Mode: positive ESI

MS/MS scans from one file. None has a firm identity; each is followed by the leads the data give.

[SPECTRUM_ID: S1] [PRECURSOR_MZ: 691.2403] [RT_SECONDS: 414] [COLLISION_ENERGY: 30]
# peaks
85.0286=137 "C4H5O2+"
97.0286=109 "C5H5O2+"
106.0499=890 "C3H8NO3+"
121.0284=404 "C7H5O2+"
151.0391=128 "C8H7O3+"
167.0339=319 "C8H7O4+"
179.0337=149 "C9H7O4+"
197.0445=172 "C9H9O5+"
226.8398=122
226.8431=520
226.8480=819
226.8495=262
226.8557=217
226.8632=216
232.0813=123 "C9H14NO6+"
238.0919=596 "C8H16NO7+"
256.0819=115 "C11H14NO6+"
274.0921=775 "C11H16NO7+"
292.1026=595 "C11H18NO8+"
400.1452=404 "C14H26NO12+"
454.1555=132 "C17H28NO13+"
691.2401=1000 "C25H43N2O20+ precursor"
END
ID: Ion formula probably C25H43N2O20+.

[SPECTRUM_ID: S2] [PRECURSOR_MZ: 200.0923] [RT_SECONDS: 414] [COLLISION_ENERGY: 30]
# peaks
84.9597=30
123.0678=41 "C7H9NO+•"
136.0756=312 "C8H10NO+"
152.0706=142 "C8H10NO2+"
154.0498=41 "C7H8NO3+"
154.0862=44 "C8H12NO2+"
154.0977=33
164.0707=66 "C9H10NO2+"
172.0604=126 "C7H10NO4+"
182.0449=25
182.0814=126 "C9H12NO3+"
200.0915=1000 "C9H14NO4+ precursor"
END
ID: Ion C9H14NO4+, likely [M+H]+ of C9H13NO4; structure open.
Structure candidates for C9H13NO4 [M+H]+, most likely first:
- Cc1ncc(CO)c(C(O)CO)c1O (in silico) 12%
- none of these 88%

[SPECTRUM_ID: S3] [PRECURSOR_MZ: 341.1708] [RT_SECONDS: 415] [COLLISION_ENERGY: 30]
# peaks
122.0963=283 "C8H12N+"
124.1121=116 "C8H14N+"
165.1385=701 "C10H17N2+"
226.8494=456
296.2944=183
310.1284=151 "C15H20NO6+"
341.1703=1000 "C16H25N2O6+ precursor"
END
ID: Ion formula probably C16H25N2O6+.
Structure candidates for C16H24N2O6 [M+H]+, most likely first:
- CN1CCCC1C1=CN(C2OC(C(=O)O)C(O)C(O)C2O)CC=C1 11%
- none of these 89%

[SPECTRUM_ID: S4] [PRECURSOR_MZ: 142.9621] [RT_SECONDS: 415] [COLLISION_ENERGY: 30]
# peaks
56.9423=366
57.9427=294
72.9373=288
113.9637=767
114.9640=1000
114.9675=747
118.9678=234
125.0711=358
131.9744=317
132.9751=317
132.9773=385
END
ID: Reads as inorganic or metal-containing ion.

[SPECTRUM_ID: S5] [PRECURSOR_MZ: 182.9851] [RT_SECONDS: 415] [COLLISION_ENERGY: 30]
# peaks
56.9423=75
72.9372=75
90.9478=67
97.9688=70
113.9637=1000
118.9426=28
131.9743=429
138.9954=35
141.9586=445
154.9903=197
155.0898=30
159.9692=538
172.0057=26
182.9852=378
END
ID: Reads as inorganic or metal-containing ion.

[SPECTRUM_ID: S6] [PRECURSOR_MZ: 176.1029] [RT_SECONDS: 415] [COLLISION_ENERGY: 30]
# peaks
60.0557=54
60.0808=22 "C3H10N+"
70.0652=48 "C4H8N+"
71.0492=221 "C4H7O+"
84.0809=7
85.0843=9
88.0758=21 "C4H10NO+"
99.0441=29 "C5H7O2+"
117.0546=41 "C5H9O3+"
130.0652=14
130.0975=366 "C5H12N3O+"
130.1224=14
134.0811=58 "C5H12NO3+"
148.0757=11
158.0600=10
159.0764=11
176.1028=1000 "C6H14N3O3+ precursor"
END
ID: Tentatively 5-Guanidino-2-hydroxypentanoic acid, N=C(N)NCCCC(O)C(=O)O (C6H13N3O3, [M+H]+).
Structure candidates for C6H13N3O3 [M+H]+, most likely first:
- 5-Guanidino-2-hydroxypentanoic acid, N=C(N)NCCCC(O)C(=O)O 61%
- none of these 39%

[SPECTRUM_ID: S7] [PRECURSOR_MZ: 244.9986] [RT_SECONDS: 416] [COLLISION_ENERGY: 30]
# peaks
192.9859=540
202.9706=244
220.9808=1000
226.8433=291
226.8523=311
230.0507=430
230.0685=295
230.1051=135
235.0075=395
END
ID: Reads as inorganic or metal-containing ion.

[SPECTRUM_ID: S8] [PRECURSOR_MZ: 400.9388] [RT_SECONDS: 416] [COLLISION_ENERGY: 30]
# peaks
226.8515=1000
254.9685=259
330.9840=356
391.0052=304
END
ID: Reads as inorganic or metal-containing ion.

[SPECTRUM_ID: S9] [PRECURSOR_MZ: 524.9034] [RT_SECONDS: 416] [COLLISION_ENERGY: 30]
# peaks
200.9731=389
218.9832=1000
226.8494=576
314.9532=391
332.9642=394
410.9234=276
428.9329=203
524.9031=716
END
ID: Reads as inorganic or metal-containing ion.

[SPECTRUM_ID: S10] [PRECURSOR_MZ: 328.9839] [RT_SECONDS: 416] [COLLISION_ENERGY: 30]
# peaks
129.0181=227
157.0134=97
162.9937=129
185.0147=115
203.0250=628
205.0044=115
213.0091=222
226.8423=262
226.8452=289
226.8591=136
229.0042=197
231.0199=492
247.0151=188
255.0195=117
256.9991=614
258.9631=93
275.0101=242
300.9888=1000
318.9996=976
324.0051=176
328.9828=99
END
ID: Mass differences fit CO to 300.9888.

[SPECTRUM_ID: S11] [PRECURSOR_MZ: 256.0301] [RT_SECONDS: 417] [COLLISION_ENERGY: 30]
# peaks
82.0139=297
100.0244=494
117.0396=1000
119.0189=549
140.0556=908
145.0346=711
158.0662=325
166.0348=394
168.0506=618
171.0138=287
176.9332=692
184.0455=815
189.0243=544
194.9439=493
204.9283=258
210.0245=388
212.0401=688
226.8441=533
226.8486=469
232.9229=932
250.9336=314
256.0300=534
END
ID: Mass differences fit CO2 to 212.0401, CH2O2 to 210.0245.

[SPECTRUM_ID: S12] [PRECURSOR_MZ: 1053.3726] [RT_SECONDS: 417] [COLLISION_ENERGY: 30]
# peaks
121.0284=147 "C7H5O2+"
126.0549=617 "C6H8NO2+"
138.0550=146 "C7H8NO2+"
144.0655=113 "C6H10NO3+"
167.0339=100 "C8H7O4+"
186.0761=165 "C8H12NO4+"
197.0444=89 "C9H9O5+"
204.0866=358 "C8H14NO5+"
226.8379=73
226.8422=138
226.8443=202
226.8485=221
226.8521=200
226.8561=166
226.8615=93
274.0921=375 "C11H16NO7+"
292.1025=100 "C11H18NO8+"
309.1292=139 "C11H21N2O8+"
600.2242=583 "C22H38N3O16+"
762.2772=240 "C28H48N3O21+"
948.3295=96 "C36H58N3O26+"
1053.3724=1000 "C39H65N4O29+ precursor"
END
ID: [M+H]+ of C39H64N4O29; a weak lead is CC(=O)NC1C(O)CC(OCC2OC(OCC(N)C(=O)O)C(NC(C)=O)C(OC3OC(CO)C(O)C(OC4(C(=O)O)CC(O)C(NC(C)=O)C(C(O)C(O)CO)O4)C3O)C2O)(C(=O)O)OC1C(O)C(O)CO or something close to it. Likely class: Organooxygen compounds.

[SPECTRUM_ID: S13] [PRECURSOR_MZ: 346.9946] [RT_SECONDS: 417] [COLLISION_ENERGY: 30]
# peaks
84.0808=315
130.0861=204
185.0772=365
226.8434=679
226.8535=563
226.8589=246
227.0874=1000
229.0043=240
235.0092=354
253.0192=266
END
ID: Low-mass fragments fit 130.0861 C6H12NO2+, 84.0808 C5H10N+.

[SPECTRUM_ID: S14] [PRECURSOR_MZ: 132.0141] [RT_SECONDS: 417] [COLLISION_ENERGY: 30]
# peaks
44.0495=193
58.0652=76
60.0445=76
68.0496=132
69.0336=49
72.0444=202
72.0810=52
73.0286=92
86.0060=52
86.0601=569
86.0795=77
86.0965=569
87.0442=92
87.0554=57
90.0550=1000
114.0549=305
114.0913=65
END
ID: No confident match or formula.

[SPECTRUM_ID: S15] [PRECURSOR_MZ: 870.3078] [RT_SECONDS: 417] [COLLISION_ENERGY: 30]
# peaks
126.0549=886 "C6H8NO2+"
127.0389=116 "C6H7O3+"
138.0549=604 "C7H8NO2+"
144.0654=122 "C6H10NO3+"
168.0654=234 "C8H10NO3+"
186.0762=200 "C8H12NO4+"
204.0865=1000 "C8H14NO5+"
222.0969=482 "C8H16NO6+"
226.8261=156
226.8372=371
226.8410=672
226.8456=330
226.8491=241
226.8546=976
226.8586=660
226.8667=162
384.1499=190 "C14H26NO11+"
546.2043=121 "C20H36NO16+"
690.2430=164
708.2560=225 "C26H46NO21+"
852.2971=206 "C32H54NO25+"
870.3055=446 "C32H56NO26+ precursor"
END
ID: [M+H]+ of C32H55NO26; a weak lead is Man4GlcNAc-II, CC(=O)NC1C(O)OC(CO)C(OC2OC(COC3OC(COC4OC(CO)C(O)C(O)C4O)C(O)C(O)C3O)C(O)C(OC3OC(CO)C(O)C(O)C3O)C2O)C1O or something close to it. Likely class: Organooxygen compounds.

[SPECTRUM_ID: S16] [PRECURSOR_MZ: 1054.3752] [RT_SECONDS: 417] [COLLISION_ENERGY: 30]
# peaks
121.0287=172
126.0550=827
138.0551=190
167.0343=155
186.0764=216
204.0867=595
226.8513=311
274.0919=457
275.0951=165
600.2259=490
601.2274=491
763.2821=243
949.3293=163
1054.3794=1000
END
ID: [M+H]+ of C39H64N4O29; a weak lead is CC(=O)NC1C(O)CC(OCC2OC(OCC(N)C(=O)O)C(NC(C)=O)C(OC3OC(CO)C(O)C(OC4(C(=O)O)CC(O)C(NC(C)=O)C(C(O)C(O)CO)O4)C3O)C2O)(C(=O)O)OC1C(O)C(O)CO or something close to it. Likely class: Organooxygen compounds. What was isolated is the M+1 isotope of that ion.

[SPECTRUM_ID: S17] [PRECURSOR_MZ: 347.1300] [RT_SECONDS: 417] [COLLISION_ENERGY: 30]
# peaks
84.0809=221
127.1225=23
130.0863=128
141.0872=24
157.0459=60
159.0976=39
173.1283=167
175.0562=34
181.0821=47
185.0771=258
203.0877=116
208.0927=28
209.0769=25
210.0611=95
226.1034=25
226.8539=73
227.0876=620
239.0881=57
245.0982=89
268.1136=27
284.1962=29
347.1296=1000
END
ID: Mass differences fit C6H10O5 to 185.0771. Low-mass fragments fit 130.0863 C6H12NO2+, 84.0809 C5H10N+.

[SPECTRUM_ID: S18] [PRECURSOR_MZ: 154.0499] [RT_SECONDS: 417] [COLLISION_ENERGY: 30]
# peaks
92.0495=47 "C6H6N+"
108.0444=235 "C6H6NO+"
109.0523=81 "C6H7NO+•"
109.0759=42
109.9585=74
110.0600=55 "C6H8NO+"
126.0550=56 "C6H8NO2+"
126.0912=33
154.0499=1000 "C7H8NO3+ precursor"
END
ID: Ion C7H8NO3+, likely [M+H]+ of C7H7NO3; structure open.

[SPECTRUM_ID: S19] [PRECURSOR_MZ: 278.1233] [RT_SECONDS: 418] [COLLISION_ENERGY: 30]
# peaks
60.0809=47 "C3H10N+"
84.0444=29 "C4H6NO+"
85.0284=27 "C4H5O2+"
85.0648=63 "C5H9O+"
111.0440=116 "C6H7O2+"
113.0231=66 "C5H5O3+"
128.0706=35 "C6H10NO2+"
155.0340=84
157.0495=171 "C7H9O4+"
173.0445=35 "C7H9O5+"
183.0289=159 "C8H7O5+"
201.0393=255 "C8H9O6+"
214.1074=33 "C10H16NO4+"
219.0499=66 "C8H11O7+"
226.8389=79
226.8446=50
226.8492=141
226.8544=227
232.1183=80 "C10H18NO5+"
242.1024=36 "C11H16NO5+"
260.1132=98 "C11H18NO6+"
278.1237=1000 "C11H20NO7+ precursor"
END
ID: Ion C11H20NO7+, likely [M+H]+ of C11H19NO7; structure open. Likely class: Carboxylic acids and derivatives.

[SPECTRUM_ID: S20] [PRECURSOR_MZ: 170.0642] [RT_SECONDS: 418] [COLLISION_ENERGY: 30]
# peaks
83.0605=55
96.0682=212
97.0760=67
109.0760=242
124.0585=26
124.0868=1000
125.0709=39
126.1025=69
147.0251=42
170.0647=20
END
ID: Ion formula probably C7H9N2O3+. What was isolated is the M+1 isotope of that ion.

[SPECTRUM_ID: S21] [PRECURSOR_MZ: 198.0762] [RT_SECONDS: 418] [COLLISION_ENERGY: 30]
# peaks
57.0335=35 "C3H5O+"
85.0285=48 "C4H5O2+"
87.0440=35 "C4H7O2+"
91.0542=43 "C7H7+"
95.0604=63
96.0444=188 "C5H6NO+"
103.0389=141 "C4H7O3+"
110.0711=45
112.0393=51 "C5H6NO2+"
124.0868=33
136.0869=79
152.0706=141 "C8H10NO2+"
152.0818=60
170.0838=166
180.0658=60 "C9H10NO3+"
180.1019=45
198.0767=1000 "C9H12NO4+ precursor"
END
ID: Ion formula probably C9H12NO4+. This spectrum alone may not be enough to confirm it.

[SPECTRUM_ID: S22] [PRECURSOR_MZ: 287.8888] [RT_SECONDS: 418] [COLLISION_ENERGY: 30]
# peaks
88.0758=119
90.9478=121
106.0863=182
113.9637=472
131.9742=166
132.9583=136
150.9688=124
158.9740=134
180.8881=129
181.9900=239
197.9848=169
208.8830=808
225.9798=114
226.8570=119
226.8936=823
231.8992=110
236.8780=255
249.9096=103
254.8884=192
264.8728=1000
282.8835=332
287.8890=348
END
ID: Reads as inorganic or metal-containing ion.
